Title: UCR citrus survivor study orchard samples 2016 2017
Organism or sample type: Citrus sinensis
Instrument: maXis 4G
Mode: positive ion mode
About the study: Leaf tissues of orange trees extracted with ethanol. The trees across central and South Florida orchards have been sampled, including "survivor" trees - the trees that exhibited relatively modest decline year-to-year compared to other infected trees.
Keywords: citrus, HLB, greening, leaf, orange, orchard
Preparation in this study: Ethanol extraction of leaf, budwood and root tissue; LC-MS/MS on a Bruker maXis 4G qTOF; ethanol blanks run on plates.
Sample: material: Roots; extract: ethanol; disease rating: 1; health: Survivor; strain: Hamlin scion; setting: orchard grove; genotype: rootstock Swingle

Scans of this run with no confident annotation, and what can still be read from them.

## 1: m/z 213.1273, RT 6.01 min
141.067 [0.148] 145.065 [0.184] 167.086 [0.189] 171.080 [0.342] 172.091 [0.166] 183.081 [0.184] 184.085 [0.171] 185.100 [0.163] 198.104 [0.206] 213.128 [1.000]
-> Losses from the precursor: C3H6 to 171.080, C2H6O to 167.086, C5H8 to 145.065. The ion is C15H17O+. This scan alone may not settle the call.

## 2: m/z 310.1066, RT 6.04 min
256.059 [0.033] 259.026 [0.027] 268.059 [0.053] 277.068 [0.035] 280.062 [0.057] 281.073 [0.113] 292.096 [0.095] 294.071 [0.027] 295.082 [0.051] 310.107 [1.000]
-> Losses from the precursor: H2O to 292.096, C3H6 to 268.059. Best ion formula, uncertain: C18H16NO4+. Possibly formed in the source.

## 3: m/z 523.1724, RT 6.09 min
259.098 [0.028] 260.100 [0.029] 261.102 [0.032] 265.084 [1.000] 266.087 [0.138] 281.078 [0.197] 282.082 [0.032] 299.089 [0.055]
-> Tentative formulas, best first: C22H32N2NaO9S+ 0.47.

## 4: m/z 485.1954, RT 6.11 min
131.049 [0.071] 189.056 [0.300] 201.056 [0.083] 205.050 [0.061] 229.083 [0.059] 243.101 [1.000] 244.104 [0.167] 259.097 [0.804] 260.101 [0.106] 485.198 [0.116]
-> Best ion formula, uncertain: C30H29O6+. This scan alone may not settle the call.

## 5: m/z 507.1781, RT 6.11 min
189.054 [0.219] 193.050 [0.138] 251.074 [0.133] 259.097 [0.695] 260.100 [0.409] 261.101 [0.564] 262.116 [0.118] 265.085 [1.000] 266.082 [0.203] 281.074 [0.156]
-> Best ion formula, uncertain: C30H28NaO6+. This scan alone may not settle the call.

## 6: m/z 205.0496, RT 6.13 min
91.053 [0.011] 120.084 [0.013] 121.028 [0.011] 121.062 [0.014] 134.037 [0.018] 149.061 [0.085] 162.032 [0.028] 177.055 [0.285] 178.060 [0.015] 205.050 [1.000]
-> Losses from the precursor: CO to 177.055. Best ion formula, uncertain: C11H9O4+. This scan alone may not settle the call.

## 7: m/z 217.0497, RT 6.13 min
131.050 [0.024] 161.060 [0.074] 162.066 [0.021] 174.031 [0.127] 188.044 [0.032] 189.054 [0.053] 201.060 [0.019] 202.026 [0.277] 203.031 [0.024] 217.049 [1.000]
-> Losses from the precursor: CO to 189.054. C12H9O4+; most likely C12H8O4 as [M+H]+. No structure assigned. This scan alone may not settle the call.
Chance of each structure for C12H8O4 [M+H]+: methoxsalen, COc1c2occc2cc2ccc(=O)oc12 (12%); 4-methoxyfuro[2,3-f]chromen-7-one, COc1cc2oc(=O)ccc2c2occc12 (9%); Bergapten, COc1c2ccoc2cc2oc(=O)ccc12 (8%); Isobergaptene, COc1cc2occc2c2oc(=O)ccc12 (8%); something else (63%)

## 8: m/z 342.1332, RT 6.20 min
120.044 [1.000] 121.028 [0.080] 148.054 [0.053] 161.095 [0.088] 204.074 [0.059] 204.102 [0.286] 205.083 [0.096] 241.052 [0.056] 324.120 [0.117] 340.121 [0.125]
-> C19H20NO5+; most likely C19H19NO5 as [M+H]+. No structure assigned. This scan alone may not settle the call.

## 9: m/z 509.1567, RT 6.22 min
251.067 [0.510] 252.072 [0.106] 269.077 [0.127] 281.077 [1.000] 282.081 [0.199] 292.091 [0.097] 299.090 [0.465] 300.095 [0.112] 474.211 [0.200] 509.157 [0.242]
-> The ion is C29H26NaO7+. This scan alone may not settle the call.

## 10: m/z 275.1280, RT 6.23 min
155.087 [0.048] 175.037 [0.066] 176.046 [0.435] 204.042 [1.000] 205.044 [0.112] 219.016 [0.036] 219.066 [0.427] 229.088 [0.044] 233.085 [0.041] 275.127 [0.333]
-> Losses from the precursor: C4H8 to 219.066. C16H19O4+; most likely C16H18O4 as [M+H]+. No structure assigned. This scan alone may not settle the call.
Chance of each structure for C16H18O4 [M+H]+: Coumurrayin, COc1cc(OC)c2ccc(=O)oc2c1CC=C(C)C (9%); O-Methylcedrelopsin, COc1cc2ccc(=O)oc2c(CC=C(C)C)c1OC (6%); 5,6-dimethoxy-8-(3-methylbut-2-enyl)chromen-2-one, COc1cc(CC=C(C)C)c2oc(=O)ccc2c1OC (5%); 6,7-dimethoxy-5-prenyl coumarin, COc1cc2oc(=O)ccc2c(CC=C(C)C)c1OC (3%); something else (77%)

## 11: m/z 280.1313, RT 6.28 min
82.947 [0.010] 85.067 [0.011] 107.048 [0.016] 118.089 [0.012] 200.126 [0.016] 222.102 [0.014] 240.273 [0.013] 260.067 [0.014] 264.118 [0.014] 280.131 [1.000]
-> The ion is C16H19NNaO2+. Another ion of the same compound would help confirm this.

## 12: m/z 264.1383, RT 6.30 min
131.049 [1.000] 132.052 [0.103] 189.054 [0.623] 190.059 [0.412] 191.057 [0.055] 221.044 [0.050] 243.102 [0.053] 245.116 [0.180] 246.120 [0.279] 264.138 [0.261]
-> The ion is C18H18NO+. This scan alone may not settle the call. Much of the strong signal is not assigned to this ion.

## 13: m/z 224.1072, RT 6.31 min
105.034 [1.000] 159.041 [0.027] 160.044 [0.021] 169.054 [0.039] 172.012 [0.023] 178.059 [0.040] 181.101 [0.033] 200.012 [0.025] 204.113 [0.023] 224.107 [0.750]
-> The ion is C15H14NO+. This scan alone may not settle the call.

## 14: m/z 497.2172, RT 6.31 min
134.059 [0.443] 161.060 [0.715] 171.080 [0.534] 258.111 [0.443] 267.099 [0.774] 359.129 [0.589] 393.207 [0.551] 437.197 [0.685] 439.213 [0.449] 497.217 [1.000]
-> Losses from the precursor: C2H4O2 to 437.197. Best ion formula, uncertain: C28H33O8+. This scan alone may not settle the call.

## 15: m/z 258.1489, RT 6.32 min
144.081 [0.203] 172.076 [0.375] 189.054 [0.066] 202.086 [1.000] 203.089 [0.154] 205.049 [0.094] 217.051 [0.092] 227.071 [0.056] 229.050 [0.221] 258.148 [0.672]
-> Losses from the precursor: C4H8 to 202.086. Best ion formula, uncertain: C16H20NO2+. This scan alone may not settle the call.

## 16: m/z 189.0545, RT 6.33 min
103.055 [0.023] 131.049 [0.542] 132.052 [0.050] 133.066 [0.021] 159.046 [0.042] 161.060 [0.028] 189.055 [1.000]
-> Best ion formula, uncertain: C11H9O3+. This scan alone may not settle the call.

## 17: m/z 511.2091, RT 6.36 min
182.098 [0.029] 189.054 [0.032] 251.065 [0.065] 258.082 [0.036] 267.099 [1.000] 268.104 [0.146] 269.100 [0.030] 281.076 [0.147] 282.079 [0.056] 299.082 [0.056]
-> C30H32NaO6+; most likely C15H16O3 as [2M+Na]+. No structure assigned. Another ion of the same compound would help confirm this.

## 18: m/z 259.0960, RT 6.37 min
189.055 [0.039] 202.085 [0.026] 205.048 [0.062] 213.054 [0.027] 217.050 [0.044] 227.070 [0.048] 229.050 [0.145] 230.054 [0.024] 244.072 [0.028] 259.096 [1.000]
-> Losses from the precursor: CH4O to 227.070, C2H6O to 213.054. C15H15O4+; most likely C15H14O4 as [M+H]+. No structure assigned. Likely class: Coumarins and derivatives.
Chance of each structure for C15H14O4 [M+H]+: Xanthoxyletin, COc1c2c(cc3oc(=O)ccc13)OC(C)(C)C=C2 (24%); 5-Methoxyseselin, COc1cc2c(c3oc(=O)ccc13)C=CC(C)(C)O2 (7%); something else (69%)

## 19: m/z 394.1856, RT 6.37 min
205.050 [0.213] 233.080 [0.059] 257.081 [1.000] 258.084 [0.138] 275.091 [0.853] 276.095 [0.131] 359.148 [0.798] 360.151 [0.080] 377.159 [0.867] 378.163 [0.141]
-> Losses from the precursor: NH3 to 377.159, H2O + NH3 to 359.148. C20H28NO7+; most likely C20H24O7 as [M+NH4]+. No structure assigned.

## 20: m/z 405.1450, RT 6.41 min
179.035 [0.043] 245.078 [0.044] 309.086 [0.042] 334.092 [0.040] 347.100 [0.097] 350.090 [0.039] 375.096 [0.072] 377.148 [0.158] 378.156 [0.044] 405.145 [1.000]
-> Best ion formula, uncertain: C23H21N2O5+. This scan alone may not settle the call.

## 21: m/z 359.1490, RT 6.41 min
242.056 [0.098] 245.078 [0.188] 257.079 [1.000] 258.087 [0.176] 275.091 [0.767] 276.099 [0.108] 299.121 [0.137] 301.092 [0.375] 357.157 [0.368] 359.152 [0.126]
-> C20H23O6+; most likely C20H22O6 as [M+H]+. No structure assigned.

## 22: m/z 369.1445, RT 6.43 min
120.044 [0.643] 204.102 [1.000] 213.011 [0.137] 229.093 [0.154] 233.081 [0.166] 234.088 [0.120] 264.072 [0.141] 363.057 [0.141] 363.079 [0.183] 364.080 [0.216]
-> Best ion formula, uncertain: C20H21N2O5+.

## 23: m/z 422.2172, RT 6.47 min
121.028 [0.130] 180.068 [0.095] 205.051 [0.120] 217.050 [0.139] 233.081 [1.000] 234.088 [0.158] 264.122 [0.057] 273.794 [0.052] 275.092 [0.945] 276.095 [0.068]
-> Best ion formula, uncertain: C22H32NO7+.

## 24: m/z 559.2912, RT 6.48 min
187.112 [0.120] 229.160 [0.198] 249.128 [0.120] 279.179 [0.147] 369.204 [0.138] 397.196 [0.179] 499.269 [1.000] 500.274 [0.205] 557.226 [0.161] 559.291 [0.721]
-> Losses from the precursor: C2H4O2 to 499.269.

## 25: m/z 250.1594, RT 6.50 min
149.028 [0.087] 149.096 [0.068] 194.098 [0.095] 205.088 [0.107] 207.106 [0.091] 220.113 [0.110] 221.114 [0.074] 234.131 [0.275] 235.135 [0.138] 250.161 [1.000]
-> Losses from the precursor: C4H8 to 194.098.

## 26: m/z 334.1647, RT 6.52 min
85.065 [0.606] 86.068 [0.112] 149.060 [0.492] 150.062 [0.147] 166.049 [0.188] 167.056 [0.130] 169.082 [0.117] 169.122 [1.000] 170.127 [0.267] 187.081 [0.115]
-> Best ion formula, uncertain: C18H24NO5+.

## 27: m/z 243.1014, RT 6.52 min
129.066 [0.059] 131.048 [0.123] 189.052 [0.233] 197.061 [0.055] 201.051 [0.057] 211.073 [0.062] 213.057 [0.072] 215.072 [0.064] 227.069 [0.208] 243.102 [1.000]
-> The ion is C15H15O3+.

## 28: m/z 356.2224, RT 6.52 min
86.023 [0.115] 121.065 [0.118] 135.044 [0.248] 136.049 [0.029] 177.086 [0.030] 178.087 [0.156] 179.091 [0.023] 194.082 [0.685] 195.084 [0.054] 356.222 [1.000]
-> Best ion formula, uncertain: C22H30NO3+.

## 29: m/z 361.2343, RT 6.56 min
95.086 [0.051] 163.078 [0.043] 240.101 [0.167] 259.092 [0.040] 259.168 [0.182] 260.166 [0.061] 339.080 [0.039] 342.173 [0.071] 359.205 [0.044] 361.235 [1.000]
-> Best ion formula, uncertain: C20H34NaO4+. This scan alone may not settle the call.

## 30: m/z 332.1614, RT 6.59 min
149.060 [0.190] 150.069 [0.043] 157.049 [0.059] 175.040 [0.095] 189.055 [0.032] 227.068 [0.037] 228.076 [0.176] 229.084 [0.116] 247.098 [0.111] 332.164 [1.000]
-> Best ion formula, uncertain: C20H23NNaO2+. Another ion of the same compound would help confirm this.

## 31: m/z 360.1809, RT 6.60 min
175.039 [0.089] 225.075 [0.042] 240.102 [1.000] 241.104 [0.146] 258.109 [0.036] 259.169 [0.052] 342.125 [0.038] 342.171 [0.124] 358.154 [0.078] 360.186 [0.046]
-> Losses from the precursor: H2O to 342.171. C20H26NO5+; most likely C20H25NO5 as [M+H]+. No structure assigned.
Chance of each structure for C20H25NO5 [M+H]+: CCOC(=O)C1=C(C)NC(C)=C(C(=O)OCC)C1c1cccc(OC)c1 (18%); COC1=CCC23CCN(C)C24CC(OC14O)c1ccc(OC)c(OC)c13 (7%); something else (75%)

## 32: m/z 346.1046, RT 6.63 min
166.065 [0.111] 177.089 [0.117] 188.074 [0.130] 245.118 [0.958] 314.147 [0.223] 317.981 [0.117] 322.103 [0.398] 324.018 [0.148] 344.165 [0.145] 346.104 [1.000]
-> The ion is C19H17NNaO4+. Another ion of the same compound would help confirm this.

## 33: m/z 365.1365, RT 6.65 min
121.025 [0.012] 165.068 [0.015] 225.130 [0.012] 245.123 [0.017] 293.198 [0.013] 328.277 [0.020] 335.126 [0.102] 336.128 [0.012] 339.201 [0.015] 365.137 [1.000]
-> Losses from the precursor: CH2O to 335.126. Best ion formula, uncertain: C20H22NaO5+. Another ion of the same compound would help confirm this.

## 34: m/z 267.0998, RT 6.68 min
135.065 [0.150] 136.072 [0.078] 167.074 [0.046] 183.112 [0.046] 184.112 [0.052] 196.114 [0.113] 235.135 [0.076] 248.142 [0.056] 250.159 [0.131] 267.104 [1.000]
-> Fragments with one fitting formula: 135.065 C5H11O4+.
